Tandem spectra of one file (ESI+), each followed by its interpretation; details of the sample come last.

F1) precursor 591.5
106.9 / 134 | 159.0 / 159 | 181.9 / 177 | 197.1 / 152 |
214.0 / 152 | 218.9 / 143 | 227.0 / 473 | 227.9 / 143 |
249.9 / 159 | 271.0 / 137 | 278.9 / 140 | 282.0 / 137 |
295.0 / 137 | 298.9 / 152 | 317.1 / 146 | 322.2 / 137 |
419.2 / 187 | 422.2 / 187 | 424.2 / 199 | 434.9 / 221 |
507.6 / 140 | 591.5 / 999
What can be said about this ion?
Likely inorganic or metal-containing ion. Estimated probability 0.65. It comes off at 12.6 min.

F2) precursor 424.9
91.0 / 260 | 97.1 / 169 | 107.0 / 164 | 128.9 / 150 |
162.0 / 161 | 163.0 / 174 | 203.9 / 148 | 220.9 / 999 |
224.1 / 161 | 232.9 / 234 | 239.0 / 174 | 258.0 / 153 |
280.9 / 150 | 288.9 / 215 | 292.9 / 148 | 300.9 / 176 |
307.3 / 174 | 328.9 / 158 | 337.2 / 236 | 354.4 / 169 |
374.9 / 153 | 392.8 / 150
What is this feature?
Likely inorganic or metal-containing ion. Estimated probability 0.65. It comes off at 13.2 min.

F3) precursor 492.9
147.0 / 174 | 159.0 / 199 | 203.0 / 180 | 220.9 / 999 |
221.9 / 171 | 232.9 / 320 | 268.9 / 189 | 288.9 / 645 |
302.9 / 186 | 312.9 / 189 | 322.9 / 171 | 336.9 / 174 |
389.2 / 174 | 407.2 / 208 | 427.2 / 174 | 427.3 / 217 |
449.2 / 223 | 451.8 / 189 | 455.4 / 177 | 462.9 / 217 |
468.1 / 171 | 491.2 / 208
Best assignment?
Likely inorganic or metal-containing ion. Estimated probability 0.65. It comes off at 13.2 min.

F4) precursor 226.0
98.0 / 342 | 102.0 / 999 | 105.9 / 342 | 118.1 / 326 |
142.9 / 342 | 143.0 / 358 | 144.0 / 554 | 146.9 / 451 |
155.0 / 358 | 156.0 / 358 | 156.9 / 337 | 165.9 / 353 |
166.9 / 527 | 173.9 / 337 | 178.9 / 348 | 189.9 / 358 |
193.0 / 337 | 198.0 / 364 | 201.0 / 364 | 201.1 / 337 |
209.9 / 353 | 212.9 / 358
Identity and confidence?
Likely inorganic or metal-containing ion. Estimated probability 0.65. It comes off at 13.4 min.

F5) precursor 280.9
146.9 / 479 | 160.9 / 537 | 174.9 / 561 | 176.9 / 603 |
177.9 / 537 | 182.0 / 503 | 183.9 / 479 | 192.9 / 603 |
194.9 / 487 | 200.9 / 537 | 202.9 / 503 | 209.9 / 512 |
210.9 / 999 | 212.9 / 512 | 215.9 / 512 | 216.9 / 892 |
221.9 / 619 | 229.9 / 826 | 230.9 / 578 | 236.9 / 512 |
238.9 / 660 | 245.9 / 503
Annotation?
Likely inorganic or metal-containing ion. Estimated probability 0.65. It comes off at 13.4 min.

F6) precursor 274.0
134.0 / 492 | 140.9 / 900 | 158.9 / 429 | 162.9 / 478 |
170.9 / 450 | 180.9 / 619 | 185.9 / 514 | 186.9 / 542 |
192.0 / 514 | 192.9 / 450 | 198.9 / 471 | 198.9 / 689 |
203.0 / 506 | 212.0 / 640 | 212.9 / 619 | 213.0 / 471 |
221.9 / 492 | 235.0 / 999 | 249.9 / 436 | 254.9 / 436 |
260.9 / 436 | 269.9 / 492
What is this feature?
Likely inorganic or metal-containing ion. Estimated probability 0.65. It comes off at 14.0 min.

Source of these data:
Organism: Homo sapiens
Instrument: maXis
Run details: method: Bruker maXis qTOF, positive mode, LC-MS/MS; material: sputum; clinical group: cystic fibrosis; extract: ethyl acetate then methanol
Dataset: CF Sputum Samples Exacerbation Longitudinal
